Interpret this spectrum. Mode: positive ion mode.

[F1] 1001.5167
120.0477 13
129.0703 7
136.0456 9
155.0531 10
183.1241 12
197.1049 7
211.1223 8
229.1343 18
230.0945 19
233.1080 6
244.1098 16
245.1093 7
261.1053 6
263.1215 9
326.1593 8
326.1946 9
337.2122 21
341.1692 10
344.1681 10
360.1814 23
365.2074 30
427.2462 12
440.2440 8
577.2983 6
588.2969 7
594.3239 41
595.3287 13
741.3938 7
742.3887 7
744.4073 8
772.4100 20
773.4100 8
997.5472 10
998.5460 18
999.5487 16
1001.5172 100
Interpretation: Low-mass fragments fit 129.0703 C10H9+. Eluted at 3.2 min.

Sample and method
Organism or sample type: Paenibacillus
Mass spectrometer: impact HD
Time: 96 h
Medium: Nutrient Broth
Material: bacterial culture extract
Data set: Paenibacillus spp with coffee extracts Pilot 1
Keywords: Paenibacillus, Coffee
